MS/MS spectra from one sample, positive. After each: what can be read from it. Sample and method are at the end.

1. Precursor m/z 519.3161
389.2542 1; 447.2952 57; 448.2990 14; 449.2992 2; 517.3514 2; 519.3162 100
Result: C24H48NaO10+; most likely C24H48O10 as [M+Na]+. No structure assigned. Likely class: Carboxylic acids and derivatives. Estimated probability 0.85. Retention 5.2 min.
Candidates for C24H48O10 [M+Na]+, with the chance of each: CC(O)COC(C)COC(C)COC(C)COC(C)COC(C)COC(C)COCCC(=O)O: 22%; CC(O)COC(C)COC(C)COC(C)COC(C)COC(C)COC(C)COC(C)C(=O)O (in silico): 4%; CCCCCCCOCCOCCOCCOCCOCCOCCOCCOCCC(=O)O: 3%; CC(CO)OCC(C)OCC(C)OCC(C)OCC(C)OCC(C)OCC(C)OCCC(=O)O (in silico): 3%; not listed: 68%

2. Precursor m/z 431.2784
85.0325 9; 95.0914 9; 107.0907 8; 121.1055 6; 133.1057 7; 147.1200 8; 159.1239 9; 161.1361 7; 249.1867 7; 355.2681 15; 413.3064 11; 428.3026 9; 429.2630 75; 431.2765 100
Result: Ion formula C24H40NaO5+; adduct and structure open. Retention 5.2 min.

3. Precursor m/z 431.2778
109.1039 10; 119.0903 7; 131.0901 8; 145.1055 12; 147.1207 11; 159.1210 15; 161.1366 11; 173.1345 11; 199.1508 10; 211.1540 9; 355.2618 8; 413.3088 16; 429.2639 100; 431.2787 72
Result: Ion formula probably C24H40NaO5+. Retention 5.2 min.

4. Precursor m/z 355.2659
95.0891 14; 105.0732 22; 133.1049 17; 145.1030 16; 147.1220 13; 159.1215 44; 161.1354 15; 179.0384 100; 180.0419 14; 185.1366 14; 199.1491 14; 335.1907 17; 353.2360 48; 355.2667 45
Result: C24H35O2+; most likely C24H38O4 as [M+H-2H2O]+. No structure assigned. Some main peaks are unassigned, so the spectrum may be mixed. Retention 5.3 min.

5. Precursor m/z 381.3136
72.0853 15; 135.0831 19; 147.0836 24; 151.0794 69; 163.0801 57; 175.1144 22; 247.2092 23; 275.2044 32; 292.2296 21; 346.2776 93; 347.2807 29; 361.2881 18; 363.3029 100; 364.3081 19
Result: Ion formula probably C22H41N2O3+. This scan alone may not settle the call. Some main peaks are unassigned, so the spectrum may be mixed. Retention 5.3 min.

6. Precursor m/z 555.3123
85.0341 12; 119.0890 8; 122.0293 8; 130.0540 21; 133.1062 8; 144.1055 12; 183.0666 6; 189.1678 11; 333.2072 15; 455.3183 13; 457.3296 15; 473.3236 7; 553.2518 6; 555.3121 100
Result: Ion formula probably C25H43N6O8+. The call may need more than this one scan. Retention 5.3 min.

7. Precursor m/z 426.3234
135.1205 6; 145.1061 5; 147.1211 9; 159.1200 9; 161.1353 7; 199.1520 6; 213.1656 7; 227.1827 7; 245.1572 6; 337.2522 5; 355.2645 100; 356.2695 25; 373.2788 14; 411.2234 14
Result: Likely cholic acid, CC(CCC(=O)O)C1CCC2C3C(O)CC4CC(O)CCC4(C)C3CC(O)C12C or a close isomer (C24H40O5, [M+NH4]+). Likely class: Steroids and steroid derivatives. This scan alone may not settle the call. Estimated probability 0.72. Retention 5.5 min.
Candidates for C24H40O5 [M+NH4]+, with the chance of each: cholic acid, CC(CCC(=O)O)C1CCC2C3C(O)CC4CC(O)CCC4(C)C3CC(O)C12C: 10%; 1,3,12-Trihydroxycholan-24-oic acid, CC(CCC(=O)O)C1CCC2C3CCC4CC(O)CC(O)C4(C)C3CC(O)C12C: 5%; CC(CCC(=O)O)C1CC(O)C2C3CCC4CC(O)CCC4(C)C3C(O)CC12C: 3%; not listed: 82%
Peak formulas, by exact mass: m/z 213.1656 C16H21+; m/z 337.2522 C24H33O+ loss of H11NO4; m/z 355.2645 C24H35O2+ loss of H9NO3

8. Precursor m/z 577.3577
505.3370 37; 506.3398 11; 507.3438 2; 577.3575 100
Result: C27H54NaO11+; most likely C27H54O11 as [M+Na]+. No structure assigned. Likely class: Organooxygen compounds. Another ion of the same compound would help confirm this. Estimated probability 0.86. Retention 5.5 min.

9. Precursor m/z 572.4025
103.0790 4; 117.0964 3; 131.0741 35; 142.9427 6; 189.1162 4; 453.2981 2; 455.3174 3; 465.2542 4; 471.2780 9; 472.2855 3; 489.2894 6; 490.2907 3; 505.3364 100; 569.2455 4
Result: Ion formula C27H58NO11+; adduct and structure open. Likely class: Organooxygen compounds. This scan alone may not settle the call. Estimated probability 0.98. Retention 5.5 min.
Peak formulas, by exact mass: m/z 505.3364 C26H49O9+ loss of CH9NO2

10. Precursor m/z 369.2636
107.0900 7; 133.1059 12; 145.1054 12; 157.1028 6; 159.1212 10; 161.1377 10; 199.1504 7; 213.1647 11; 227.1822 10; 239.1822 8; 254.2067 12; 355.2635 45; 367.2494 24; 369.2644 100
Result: Ion formula probably C21H37O5+. Another ion of the same compound would help confirm this. Retention 5.5 min.

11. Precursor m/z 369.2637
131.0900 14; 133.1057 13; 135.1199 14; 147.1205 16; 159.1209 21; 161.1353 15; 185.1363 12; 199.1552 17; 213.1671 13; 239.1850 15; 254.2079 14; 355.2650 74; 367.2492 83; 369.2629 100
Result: Ion formula probably C21H37O5+. The call may need more than this one scan. Retention 5.6 min.

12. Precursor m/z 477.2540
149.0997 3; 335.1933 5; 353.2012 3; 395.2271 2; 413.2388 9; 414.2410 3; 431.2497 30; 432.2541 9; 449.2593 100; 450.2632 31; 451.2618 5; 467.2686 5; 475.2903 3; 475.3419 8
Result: Neutral losses: CO to 449.2593, CH2O2 to 431.2497. Formula: undetermined. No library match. Retention 5.6 min.

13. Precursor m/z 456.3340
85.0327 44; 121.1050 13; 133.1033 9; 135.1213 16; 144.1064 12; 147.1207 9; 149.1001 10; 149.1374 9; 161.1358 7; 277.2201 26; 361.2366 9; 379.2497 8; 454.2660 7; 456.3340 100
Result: Ion formula probably C25H46NO6+. Some main peaks are unassigned, so the spectrum may be mixed. Retention 5.6 min.

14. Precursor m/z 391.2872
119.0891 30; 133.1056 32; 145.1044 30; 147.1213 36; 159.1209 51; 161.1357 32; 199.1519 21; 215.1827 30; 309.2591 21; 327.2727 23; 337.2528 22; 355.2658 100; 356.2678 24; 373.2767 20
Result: Ion formula C24H39O4+; adduct and structure open. This scan alone may not settle the call. Some main peaks are unassigned, so the spectrum may be mixed. Retention 5.6 min.

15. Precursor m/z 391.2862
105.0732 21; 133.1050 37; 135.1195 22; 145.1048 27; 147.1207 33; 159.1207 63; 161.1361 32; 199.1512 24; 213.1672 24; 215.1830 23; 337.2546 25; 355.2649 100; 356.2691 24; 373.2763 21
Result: Ion formula C24H39O4+; adduct and structure open. This scan alone may not settle the call. Some main peaks are unassigned, so the spectrum may be mixed. Retention 5.7 min.

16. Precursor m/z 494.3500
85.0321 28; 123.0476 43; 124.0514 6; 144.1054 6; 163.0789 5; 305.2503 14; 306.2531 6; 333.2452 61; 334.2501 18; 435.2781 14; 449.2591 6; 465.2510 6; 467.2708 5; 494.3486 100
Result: Ion formula probably C28H48NO6+. This scan alone may not settle the call. Retention 5.7 min.

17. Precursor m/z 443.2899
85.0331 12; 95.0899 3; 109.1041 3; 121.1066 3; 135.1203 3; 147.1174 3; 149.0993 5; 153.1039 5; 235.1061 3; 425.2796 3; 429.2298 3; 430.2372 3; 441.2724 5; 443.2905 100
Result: Neutral losses: H2O to 425.2796. Formula: undetermined. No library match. Retention 5.8 min.

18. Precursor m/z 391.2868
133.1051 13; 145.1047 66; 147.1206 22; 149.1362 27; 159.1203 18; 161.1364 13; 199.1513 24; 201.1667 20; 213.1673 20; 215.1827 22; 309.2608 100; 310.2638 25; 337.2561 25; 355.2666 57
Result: Ion formula C24H39O4+; adduct and structure open. This scan alone may not settle the call. Some main peaks are unassigned, so the spectrum may be mixed. Retention 5.8 min.

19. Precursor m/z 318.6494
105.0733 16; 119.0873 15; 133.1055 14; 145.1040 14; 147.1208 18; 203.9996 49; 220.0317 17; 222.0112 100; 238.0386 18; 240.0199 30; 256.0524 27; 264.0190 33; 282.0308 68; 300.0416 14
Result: Formula: undetermined. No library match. Retention 5.9 min.

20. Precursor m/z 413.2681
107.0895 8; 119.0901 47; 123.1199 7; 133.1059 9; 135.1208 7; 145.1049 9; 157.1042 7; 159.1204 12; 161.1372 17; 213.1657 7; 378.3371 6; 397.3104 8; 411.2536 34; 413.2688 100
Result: C24H38NaO4+; most likely C24H38O4 as [M+Na]+. No structure assigned. Retention 6.0 min.

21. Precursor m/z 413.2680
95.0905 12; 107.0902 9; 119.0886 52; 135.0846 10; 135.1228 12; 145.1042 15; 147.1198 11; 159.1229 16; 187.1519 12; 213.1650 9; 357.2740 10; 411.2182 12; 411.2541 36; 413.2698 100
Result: C24H38NaO4+; most likely C24H38O4 as [M+Na]+. No structure assigned. Some main peaks are unassigned, so the spectrum may be mixed. Retention 6.0 min.

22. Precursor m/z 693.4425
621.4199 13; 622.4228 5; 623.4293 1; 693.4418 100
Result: C33H66NaO13+; most likely C33H66O13 as [M+Na]+. No structure assigned. Another ion of the same compound would help confirm this. Estimated probability 0.85. Retention 6.0 min.

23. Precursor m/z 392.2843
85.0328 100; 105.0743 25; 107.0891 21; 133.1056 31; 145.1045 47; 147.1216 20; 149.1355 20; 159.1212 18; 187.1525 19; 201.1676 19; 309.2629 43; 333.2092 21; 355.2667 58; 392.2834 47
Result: Ion formula probably C23H38NO4+. This scan alone may not settle the call. Some main peaks are unassigned, so the spectrum may be mixed. Retention 6.0 min.

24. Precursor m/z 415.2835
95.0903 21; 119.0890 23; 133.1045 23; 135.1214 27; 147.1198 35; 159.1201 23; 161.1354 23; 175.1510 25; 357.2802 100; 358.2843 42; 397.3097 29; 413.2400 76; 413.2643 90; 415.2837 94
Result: Ion formula C24H40NaO4+; adduct and structure open. This scan alone may not settle the call. Some main peaks are unassigned, so the spectrum may be mixed. Retention 6.2 min.

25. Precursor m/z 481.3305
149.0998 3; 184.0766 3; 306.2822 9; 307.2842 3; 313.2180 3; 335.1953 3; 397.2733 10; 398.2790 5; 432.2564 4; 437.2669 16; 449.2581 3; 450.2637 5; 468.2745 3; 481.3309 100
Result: Formula: undetermined. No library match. Retention 6.2 min.

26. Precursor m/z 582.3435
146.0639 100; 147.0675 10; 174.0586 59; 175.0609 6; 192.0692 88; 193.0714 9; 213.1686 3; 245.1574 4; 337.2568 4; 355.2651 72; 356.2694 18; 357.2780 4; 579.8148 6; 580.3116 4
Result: Ion formula C34H48NO7+; adduct and structure open. This scan alone may not settle the call. Some main peaks are unassigned, so the spectrum may be mixed. Retention 6.2 min.

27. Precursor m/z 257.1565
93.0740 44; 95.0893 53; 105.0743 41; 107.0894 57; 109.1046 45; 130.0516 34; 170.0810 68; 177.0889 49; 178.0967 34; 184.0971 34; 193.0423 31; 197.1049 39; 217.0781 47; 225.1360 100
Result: Formula: undetermined. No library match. Retention 6.3 min.

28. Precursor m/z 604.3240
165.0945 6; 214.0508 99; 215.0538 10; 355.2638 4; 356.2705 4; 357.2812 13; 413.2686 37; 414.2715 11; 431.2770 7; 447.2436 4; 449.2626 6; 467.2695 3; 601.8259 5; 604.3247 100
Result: Ion formula probably C34H47NNaO7+. Estimated probability 0.64. Retention 6.3 min.
Candidates for C34H47NO7 [M+Na]+, with the chance of each: CC(CCC(=O)O)C1CCC2C3C(O)CC4CC(OC(=O)CC5C(=O)Nc6ccccc65)CCC4(C)C3CC(O)C12C (in silico): 23%; not listed: 77%
Peak formulas, by exact mass: m/z 214.0508 C12H8NO3+; m/z 357.2812 C24H37O2+; m/z 604.3247 precursor

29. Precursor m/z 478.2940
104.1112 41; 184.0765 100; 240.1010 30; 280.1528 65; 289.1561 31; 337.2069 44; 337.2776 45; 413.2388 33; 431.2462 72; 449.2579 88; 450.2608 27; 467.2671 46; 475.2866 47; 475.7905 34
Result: Ion formula C23H45NO7P+; adduct and structure open. Retention 6.4 min.

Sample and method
Species: Mus musculus
Mass spectrometer: impact
Preparation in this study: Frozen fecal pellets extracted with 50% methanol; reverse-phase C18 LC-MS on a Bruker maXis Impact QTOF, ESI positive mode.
Sample: latitude and longitude as deposited: 32.84 N, 117.26 W; health: Chagas disease (infected); material: feces; method: LC-MS C18 positive ESI, maXis Impact; time: day 21 post-infection; extract: 50% methanol; infection phase: post; treatment: Trypanosoma cruzi infection (CL+Luc)
